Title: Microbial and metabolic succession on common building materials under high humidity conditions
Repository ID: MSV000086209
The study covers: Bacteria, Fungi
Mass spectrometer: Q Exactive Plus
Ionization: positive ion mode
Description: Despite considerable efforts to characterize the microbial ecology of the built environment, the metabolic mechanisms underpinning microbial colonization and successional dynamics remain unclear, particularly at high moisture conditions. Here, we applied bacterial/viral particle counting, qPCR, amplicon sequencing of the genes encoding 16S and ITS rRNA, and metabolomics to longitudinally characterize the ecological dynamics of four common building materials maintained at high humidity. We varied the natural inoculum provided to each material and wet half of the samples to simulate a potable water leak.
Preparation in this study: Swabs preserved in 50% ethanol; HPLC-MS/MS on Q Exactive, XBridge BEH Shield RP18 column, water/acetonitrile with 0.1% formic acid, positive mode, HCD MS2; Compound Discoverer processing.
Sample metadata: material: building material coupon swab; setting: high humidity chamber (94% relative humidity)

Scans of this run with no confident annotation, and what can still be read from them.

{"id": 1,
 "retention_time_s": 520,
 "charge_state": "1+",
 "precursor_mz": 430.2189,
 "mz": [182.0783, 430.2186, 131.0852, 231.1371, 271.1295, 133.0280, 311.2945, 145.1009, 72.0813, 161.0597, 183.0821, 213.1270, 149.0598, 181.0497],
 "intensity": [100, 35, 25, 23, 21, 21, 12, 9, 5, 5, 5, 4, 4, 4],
 "assignment": ["C7H13NNaO3+", "C22H33NNaO6+ precursor", "C10H11+", "C15H19O2+ (loss of C7H14NNaO4)", "C15H20NaO3+ (loss of C7H13NO3)", "C8H5O2+", "", "C11H13+", "C4H10N+", "C10H9O2+", "", "C15H17O+", "C9H9O2+", ""]}
Result: Tentatively Berkedrimane B, CC(=O)NC(C(=O)OC1CCC(C)(C)C2CC=C3C(=O)OCC3(O)C12C)C(C)C or a related isomer (C22H33NO6, [M+Na]+).
Candidates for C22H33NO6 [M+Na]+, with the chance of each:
- Berkedrimane B, CC(=O)NC(C(=O)OC1CCC(C)(C)C2CC=C3C(=O)OCC3(O)C12C)C(C)C (0.48)
- Minioluteumide E, CC(=O)NC(C(=O)OC1CC2C(C)(C)CCC(O)C2(C)C2=C1C(=O)OC2)C(C)C (0.10)
- Minioluteumide D, CC(=O)NC(C(=O)OC1CCC(C)(C)C2CC(O)C3=C(COC3=O)C12C)C(C)C (0.05)
- something else (0.37)

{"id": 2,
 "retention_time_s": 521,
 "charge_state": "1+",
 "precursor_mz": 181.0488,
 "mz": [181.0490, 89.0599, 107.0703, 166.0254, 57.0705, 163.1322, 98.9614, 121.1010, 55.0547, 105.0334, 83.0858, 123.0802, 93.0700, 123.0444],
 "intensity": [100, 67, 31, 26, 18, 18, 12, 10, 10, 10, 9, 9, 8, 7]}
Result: Tentative composition C9H9O4+.

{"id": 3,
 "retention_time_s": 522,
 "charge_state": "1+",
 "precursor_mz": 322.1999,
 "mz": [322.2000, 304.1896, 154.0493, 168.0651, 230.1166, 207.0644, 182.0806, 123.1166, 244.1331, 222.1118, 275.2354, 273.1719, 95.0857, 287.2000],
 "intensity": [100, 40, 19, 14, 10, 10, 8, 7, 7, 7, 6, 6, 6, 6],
 "assignment": ["C18H28NO4+ precursor", "C18H26NO3+ (loss of H2O)", "C7H8NO3+ (loss of C11H20O)", "C8H10NO3+ (loss of C10H18O)", "", "C11H11O4+ (loss of C7H17N)", "C9H12NO3+ (loss of C9H16O)", "C9H15+ (loss of C9H13NO4)", "C15H18NO2+ (loss of C3H10O2)", "C12H16NO3+ (loss of C6H12O)", "", "C17H23NO2+•", "C7H11+", ""]}
Result: Tentatively CCC1Oc2ccn(OC)c(=O)c2C2C(C)CC(C)C(O)C12C or a related isomer (C18H27NO4, [M+H]+).
Candidates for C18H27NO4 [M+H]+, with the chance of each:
- CCC1Oc2ccn(OC)c(=O)c2C2C(C)CC(C)C(O)C12C (0.25)
- something else (0.75)

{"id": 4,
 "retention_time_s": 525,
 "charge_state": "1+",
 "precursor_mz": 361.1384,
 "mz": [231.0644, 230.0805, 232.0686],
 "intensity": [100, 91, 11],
 "assignment": ["C13H11O4+ (loss of C5H10N2O2)", "C13H12NO3+ (loss of C5H9NO3)", ""]}
Result: Ion C18H21N2O6+, likely [M+NH4]+ of C18H17NO6; structure open.
Candidates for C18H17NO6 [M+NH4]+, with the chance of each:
- Pestalamide A, CC(CC(=O)NC(=O)c1coc(Cc2ccccc2)cc1=O)C(=O)O (0.39)
- something else (0.61)

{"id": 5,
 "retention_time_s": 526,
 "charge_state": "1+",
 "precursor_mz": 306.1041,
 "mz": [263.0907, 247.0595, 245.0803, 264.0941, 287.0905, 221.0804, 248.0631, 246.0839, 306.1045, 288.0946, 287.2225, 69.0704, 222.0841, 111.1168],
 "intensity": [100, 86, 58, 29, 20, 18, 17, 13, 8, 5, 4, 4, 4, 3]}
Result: Ion C16H17O6+, likely [M+H]+ of C16H16O6; structure open. The selected precursor is its M+1 isotope peak.

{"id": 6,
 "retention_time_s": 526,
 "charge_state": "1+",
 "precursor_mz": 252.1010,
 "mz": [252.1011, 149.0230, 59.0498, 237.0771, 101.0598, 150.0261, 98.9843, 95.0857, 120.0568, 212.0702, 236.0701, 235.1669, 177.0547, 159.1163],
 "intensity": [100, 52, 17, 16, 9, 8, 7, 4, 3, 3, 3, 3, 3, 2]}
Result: Tentative composition C16H14NO2+. Another ion of the same compound would help confirm this.

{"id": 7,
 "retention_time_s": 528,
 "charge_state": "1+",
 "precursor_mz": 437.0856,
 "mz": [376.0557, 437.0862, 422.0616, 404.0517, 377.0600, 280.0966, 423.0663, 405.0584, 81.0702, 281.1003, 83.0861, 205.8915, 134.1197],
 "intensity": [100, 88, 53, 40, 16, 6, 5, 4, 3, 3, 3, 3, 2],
 "assignment": ["C21H12O7+•", "C23H17O9+ precursor", "C22H14O9+•", "C22H12O8+•", "", "", "", "", "", "", "", "", ""]}
Result: Ion C23H17O9+, likely [M+H]+ of C23H16O9; structure open.
Candidates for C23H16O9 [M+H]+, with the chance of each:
- COc1c(O)ccc2c1Oc1c(ccc(O)c1OC)C21OC(=O)c2ccc(C(=O)O)cc21 (0.12)
- COc1c2oc3c(OC)c(O)ccc3c(-c3cc(C(=O)O)ccc3C(=O)O)c-2ccc1=O (0.04)
- COc1cc2c(cc1O)Oc1cc(O)c(OC)cc1C21OC(=O)c2ccc(C(=O)O)cc21 (0.03)
- COc1cc2c(cc1O)Oc1cc(O)c(OC)cc1C21OC(=O)c2c(C(=O)O)cccc21 (0.03)
- something else (0.78)

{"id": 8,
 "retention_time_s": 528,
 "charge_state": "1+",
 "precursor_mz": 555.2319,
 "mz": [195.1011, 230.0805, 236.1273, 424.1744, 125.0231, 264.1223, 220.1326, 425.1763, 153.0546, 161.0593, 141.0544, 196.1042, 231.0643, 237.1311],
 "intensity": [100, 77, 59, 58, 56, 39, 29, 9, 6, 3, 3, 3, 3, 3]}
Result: Small ions: 153.0546 C8H9O3+. Tentative formulas, best first: C29H35N2O9+ (96% of fragment height).

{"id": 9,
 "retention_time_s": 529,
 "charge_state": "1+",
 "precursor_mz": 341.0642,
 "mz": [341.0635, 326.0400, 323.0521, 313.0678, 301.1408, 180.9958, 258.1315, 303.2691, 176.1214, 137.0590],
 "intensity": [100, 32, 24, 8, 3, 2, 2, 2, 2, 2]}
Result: Tentative composition C18H13O7+.

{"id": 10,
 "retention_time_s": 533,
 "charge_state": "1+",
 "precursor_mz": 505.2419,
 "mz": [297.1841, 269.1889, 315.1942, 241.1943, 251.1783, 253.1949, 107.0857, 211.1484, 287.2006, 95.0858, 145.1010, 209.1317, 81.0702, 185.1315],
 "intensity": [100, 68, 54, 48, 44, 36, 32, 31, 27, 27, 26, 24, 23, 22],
 "assignment": ["C20H25O2+", "C19H25O+", "C20H27O3+ (loss of C7H10O6)", "C18H25+", "C19H23+", "C19H25+", "C8H11+", "C16H19+", "C19H27O2+", "C7H11+", "C11H13+", "C16H17+", "C6H9+", "C14H17+"]}
Result: Tentative composition C27H37O9+.

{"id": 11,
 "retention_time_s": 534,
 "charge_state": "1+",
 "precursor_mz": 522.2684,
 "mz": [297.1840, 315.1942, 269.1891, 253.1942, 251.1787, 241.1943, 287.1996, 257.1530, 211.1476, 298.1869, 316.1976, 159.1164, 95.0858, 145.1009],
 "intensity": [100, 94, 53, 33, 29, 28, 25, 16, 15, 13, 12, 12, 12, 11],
 "assignment": ["C20H25O2+", "C20H27O3+", "C19H25O+", "C19H25+", "C19H23+", "C18H25+", "C19H27O2+", "C17H21O2+", "C16H19+", "", "", "C12H15+", "C7H11+", "C11H13+"]}
Result: Ion C27H40NO9+, likely [M+NH4]+ of C27H36O9; structure open.

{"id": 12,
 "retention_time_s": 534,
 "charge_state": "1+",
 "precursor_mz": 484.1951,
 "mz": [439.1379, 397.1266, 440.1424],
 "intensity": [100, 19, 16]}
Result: Losses from the precursor: C2H7N to 439.1379. Tentative formulas, best first: C24H31NNaO8+ (96% of fragment height).

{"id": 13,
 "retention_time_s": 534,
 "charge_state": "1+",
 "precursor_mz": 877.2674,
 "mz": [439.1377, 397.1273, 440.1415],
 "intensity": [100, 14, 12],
 "assignment": ["C24H23O8+", "C22H21O7+", ""]}
Result: Ion C48H45O16+, likely [2M+H]+ of C24H22O8; structure open. Another ion of the same compound would help confirm this.

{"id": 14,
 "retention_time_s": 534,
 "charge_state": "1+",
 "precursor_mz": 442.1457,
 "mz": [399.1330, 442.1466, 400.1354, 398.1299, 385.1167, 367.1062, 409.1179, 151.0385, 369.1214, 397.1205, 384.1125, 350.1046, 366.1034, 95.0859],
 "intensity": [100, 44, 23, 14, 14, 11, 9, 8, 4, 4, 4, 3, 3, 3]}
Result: Tentative formulas, best first: C21H25NNaO8+ (65% of fragment height).

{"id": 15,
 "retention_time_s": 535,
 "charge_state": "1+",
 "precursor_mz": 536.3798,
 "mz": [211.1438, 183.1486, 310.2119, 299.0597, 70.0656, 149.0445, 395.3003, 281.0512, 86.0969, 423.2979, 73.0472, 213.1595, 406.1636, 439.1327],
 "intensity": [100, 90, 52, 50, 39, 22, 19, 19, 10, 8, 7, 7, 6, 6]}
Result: Small ions: 86.0969 C5H12N+, 70.0656 C4H8N+. Commonly read as 70.0656 (proline immonium), though other structures fit.

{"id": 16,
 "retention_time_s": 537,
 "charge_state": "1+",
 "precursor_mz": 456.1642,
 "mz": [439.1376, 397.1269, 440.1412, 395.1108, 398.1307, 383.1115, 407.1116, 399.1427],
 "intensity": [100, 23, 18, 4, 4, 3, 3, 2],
 "assignment": ["C24H23O8+ (loss of NH3)", "C22H21O7+ (loss of C2H5NO)", "", "C22H19O7+ (loss of C2H7NO)", "", "", "", ""]}
Result: Tentative composition C24H26NO8+. Another ion of the same compound would help confirm this.

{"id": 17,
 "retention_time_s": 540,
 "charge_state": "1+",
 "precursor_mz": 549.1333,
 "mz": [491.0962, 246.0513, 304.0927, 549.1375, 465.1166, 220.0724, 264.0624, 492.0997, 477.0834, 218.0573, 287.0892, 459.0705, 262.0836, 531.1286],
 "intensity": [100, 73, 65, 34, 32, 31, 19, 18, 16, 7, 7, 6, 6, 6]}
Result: Tentative formulas, best first: C27H26NaO11+ (100% of fragment height).

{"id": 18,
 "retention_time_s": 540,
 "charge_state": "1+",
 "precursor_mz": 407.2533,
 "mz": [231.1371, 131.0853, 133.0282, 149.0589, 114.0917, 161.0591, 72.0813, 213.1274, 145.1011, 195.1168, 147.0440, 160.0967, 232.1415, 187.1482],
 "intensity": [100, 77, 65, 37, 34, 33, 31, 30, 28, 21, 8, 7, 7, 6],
 "assignment": ["C15H19O2+ (loss of C7H16N2O3)", "C10H11+", "C8H5O2+", "C9H9O2+", "C6H12NO+", "C10H9O2+", "C4H10N+", "C15H17O+ (loss of C7H18N2O4)", "C11H13+", "C15H15+", "C9H7O2+", "C7H14NO3+", "", "C14H19+"]}
Result: [M+NH4]+ of C22H31NO5; best candidate, uncertain: Purpuride D, CC(=O)NC(C(=O)OC1CCC(C)(C)C2C=CC3=C(COC3=O)C12C)C(C)C.
Candidates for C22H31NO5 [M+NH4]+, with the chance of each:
- Purpuride D, CC(=O)NC(C(=O)OC1CCC(C)(C)C2C=CC3=C(COC3=O)C12C)C(C)C (0.66)
- something else (0.34)

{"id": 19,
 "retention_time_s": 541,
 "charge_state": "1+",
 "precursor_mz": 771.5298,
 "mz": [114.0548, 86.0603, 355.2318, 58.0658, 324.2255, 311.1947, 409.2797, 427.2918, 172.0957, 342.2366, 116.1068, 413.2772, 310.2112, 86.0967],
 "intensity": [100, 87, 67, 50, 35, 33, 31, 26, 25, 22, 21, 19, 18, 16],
 "assignment": ["C5H8NO2+", "C4H8NO+", "", "C3H8N+", "", "", "", "", "", "", "C6H14NO+", "", "C16H28N3O3+", "C5H12N+"]}
Result: Tentative composition C37H71N8O9+. Another ion of the same compound would help confirm this.

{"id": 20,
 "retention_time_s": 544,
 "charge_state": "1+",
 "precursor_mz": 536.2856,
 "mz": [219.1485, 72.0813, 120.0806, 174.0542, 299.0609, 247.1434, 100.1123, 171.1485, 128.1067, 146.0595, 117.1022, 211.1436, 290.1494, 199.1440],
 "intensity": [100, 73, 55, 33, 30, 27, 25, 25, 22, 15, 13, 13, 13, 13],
 "assignment": ["C13H19N2O+", "C4H10N+", "C8H10N+", "C10H8NO2+", "", "C14H19N2O2+", "C6H14N+", "C9H19N2O+", "C7H14NO+", "C9H8NO+", "C5H13N2O+", "C11H19N2O2+", "C15H20N3O3+", "C10H19N2O2+"]}
Result: Ion C29H38N5O5+, likely [M+H]+ of C29H37N5O5; structure open.

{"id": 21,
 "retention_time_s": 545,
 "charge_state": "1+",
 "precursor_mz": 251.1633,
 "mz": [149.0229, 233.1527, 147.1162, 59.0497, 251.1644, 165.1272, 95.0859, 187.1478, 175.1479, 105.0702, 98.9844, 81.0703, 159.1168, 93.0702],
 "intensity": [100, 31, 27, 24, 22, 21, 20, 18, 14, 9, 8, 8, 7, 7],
 "assignment": ["", "C15H21O2+ (loss of H2O)", "C11H15+ (loss of C4H8O3)", "C3H7O+ (loss of C12H16O2)", "C15H23O3+ precursor", "C11H17O+ (loss of C4H6O2)", "C7H11+ (loss of C8H12O3)", "C14H19+ (loss of CH2O2 + H2O)", "C13H19+ (loss of C2H4O3)", "C8H9+ (loss of C7H14O3)", "", "C6H9+ (loss of C9H14O3)", "C12H15+ (loss of C3H8O3)", "C7H9+ (loss of C8H14O3)"]}
Result: Ion C15H23O3+, likely [M+H]+ of C15H22O3; structure open.

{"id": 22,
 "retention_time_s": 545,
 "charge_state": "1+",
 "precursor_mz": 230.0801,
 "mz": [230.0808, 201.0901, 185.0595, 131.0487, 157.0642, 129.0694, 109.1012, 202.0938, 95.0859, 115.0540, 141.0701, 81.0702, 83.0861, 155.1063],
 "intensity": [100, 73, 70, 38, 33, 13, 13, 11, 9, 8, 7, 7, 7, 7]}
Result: Losses from the precursor: CH3NO to 185.0595. Small ions: 141.0701 C11H9+, 129.0694 C10H9+, 115.0540 C9H7+, 95.0859 C7H11+, 83.0861 C6H11+, 81.0702 C6H9+.

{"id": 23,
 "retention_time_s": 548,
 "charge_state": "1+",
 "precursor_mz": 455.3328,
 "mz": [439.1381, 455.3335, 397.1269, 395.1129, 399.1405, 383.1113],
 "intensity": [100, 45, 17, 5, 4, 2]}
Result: Tentative composition C24H48NaO6+. Another ion of the same compound would help confirm this. Some main peaks are unassigned, so the spectrum may be mixed.

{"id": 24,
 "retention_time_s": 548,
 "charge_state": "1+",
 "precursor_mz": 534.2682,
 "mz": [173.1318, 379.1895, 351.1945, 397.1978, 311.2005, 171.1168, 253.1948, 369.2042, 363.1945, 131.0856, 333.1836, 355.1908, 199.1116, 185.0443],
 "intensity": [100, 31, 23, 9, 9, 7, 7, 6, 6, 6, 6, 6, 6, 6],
 "assignment": ["C13H17+", "", "C23H27O3+ (loss of C5H13NO6)", "", "C21H27O2+", "C13H15+", "C19H25+", "C23H29O4+ (loss of C5H11NO5)", "", "C10H11+", "", "C22H27O4+ (loss of C6H13NO5)", "C14H15O+", "C8H9O5+"]}
Result: Ion C28H40NO9+, likely [M+NH4]+ of C28H36O9; structure open.

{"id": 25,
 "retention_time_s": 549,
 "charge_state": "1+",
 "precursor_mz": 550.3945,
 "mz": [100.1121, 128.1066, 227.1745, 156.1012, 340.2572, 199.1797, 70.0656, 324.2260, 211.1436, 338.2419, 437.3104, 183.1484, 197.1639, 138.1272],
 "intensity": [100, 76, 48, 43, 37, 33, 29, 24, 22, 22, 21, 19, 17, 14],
 "assignment": ["C6H14N+", "C7H14NO+", "C12H23N2O2+", "C8H14NO2+", "C18H34N3O3+", "C11H23N2O+", "C4H8N+", "C17H30N3O3+", "C11H19N2O2+", "C18H32N3O3+", "C23H41N4O4+ (loss of C6H11NO)", "C10H19N2O+", "C11H21N2O+", "C9H16N+"]}
Result: Tentatively CCC(C)C1NC(=O)C(C(C)C)NC(=O)C(CC(C)C)N(C)C(=O)C2CCCN2C(=O)C(CC(C)C)NC1=O or a related isomer (C29H51N5O5, [M+H]+).

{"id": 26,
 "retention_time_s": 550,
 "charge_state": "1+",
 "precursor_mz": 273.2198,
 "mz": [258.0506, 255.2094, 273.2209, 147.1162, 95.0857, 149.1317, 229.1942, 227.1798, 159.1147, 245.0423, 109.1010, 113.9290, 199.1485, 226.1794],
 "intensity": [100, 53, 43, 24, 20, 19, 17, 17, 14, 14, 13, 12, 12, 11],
 "assignment": ["", "C19H27+ (loss of H2O)", "C19H29O+ precursor", "C11H15+ (loss of C8H14O)", "C7H11+ (loss of C12H18O)", "C11H17+ (loss of C8H12O)", "C17H25+ (loss of C2H4O)", "C17H23+ (loss of C2H6O)", "", "", "C8H13+ (loss of C11H16O)", "", "C15H19+ (loss of C4H10O)", ""]}
Result: The ion is C19H29O+.

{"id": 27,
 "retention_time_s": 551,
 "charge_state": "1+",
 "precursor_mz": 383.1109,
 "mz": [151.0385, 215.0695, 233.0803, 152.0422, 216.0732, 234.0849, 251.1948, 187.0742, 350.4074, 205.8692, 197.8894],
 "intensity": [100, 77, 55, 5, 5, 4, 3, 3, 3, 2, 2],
 "assignment": ["C8H7O3+", "C13H11O3+ (loss of C8H8O4)", "C13H13O4+ (loss of C8H6O3)", "", "", "", "", "", "", "", ""]}
Result: [M+H]+ of C21H18O7; best candidate, uncertain: mitorubrin, CC=CC1=CC2=CC(=O)C(C)(OC(=O)c3c(C)cc(O)cc3O)C(=O)C2=CO1.
Candidates, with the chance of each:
- mitorubrin, CC=CC1=CC2=CC(=O)C(C)(OC(=O)c3c(C)cc(O)cc3O)C(=O)C2=CO1 as [M+H]+ (0.56)
- Purpurquinone C, CC=CC1=CC2=CC(=O)C(C)(OC(=O)c3c(C)cc(O)cc3O)C(=O)C2(O)CO1 as [M+H-H2O]+ (0.03)
- Talaraculone F, Cc1cc(O)cc(O)c1C(=O)OC1C2=COC(C=CCO)=CC2=CC(=O)C1(C)O as [M+H-H2O]+ (0.03)
- something else (0.38)

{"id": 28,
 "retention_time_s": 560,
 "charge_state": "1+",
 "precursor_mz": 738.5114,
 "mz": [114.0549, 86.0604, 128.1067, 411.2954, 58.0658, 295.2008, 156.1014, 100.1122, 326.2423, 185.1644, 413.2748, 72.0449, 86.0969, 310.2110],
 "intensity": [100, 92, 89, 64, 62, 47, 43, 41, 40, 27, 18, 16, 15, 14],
 "assignment": ["C5H8NO2+", "C4H8NO+", "C7H14NO+", "", "C3H8N+", "C16H27N2O3+", "C8H14NO2+", "C6H14N+", "", "C10H21N2O+", "C20H37N4O5+", "C3H6NO+", "C5H12N+", ""]}
Result: [M+H]+ of C37H67N7O8; probably Ternatin, CCC(C)C1NC(=O)C(C(O)C(C)C)NC(=O)C(C)N(C)C(=O)C(C)N(C)C(=O)C(CC(C)C)NC(=O)C(CC(C)C)N(C)C(=O)C(C)N(C)C1=O or a near isomer. Class: Carboxylic acids and derivatives.
Candidates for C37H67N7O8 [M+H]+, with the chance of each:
- Ternatin, CCC(C)C1NC(=O)C(C(O)C(C)C)NC(=O)C(C)N(C)C(=O)C(C)N(C)C(=O)C(CC(C)C)NC(=O)C(CC(C)C)N(C)C(=O)C(C)N(C)C1=O (0.37)
- something else (0.63)

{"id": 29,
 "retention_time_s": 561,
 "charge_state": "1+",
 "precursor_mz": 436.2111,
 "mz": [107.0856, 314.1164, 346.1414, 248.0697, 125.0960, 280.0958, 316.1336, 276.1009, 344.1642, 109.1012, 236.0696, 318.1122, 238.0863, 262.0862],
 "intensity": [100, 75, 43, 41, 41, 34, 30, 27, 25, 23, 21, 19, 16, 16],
 "assignment": ["C8H11+", "C18H18O5+•", "C22H20NO3+ (loss of C4H10O2)", "C16H10NO2+ (loss of C10H20O3)", "C8H13O+", "C17H14NO3+ (loss of C9H16O2)", "C21H18NO2+ (loss of C5H12O3)", "C18H14NO2+ (loss of C8H16O3)", "C23H22NO2+ (loss of C3H8O3)", "C8H13+", "C15H10NO2+", "C20H16NO3+ (loss of C6H14O2)", "C15H12NO2+ (loss of C11H18O3)", "C17H12NO2+ (loss of C9H18O3)"]}
Result: Tentative composition C26H30NO5+. Class: Quinolines and derivatives.
Candidates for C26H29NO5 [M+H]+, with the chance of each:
- Aflaquinolone A, COC1C(O)=Nc2ccc(C=CC3(C)CCC(=O)C(C)C3)c(O)c2C1(O)c1ccccc1 (0.30)
- Aniduquinolone A, C=C(C)C1CCC(C)(C=Cc2ccc3c(c2O)C(O)(c2ccccc2)C(OC)C(=O)N3)O1 (0.15)
- Aspoquinolone E, COC1C(=O)Nc2ccc(C=CC3(C)OC(C)(C)C4CC43)c(O)c2C1(O)c1ccccc1 (0.06)
- something else (0.49)
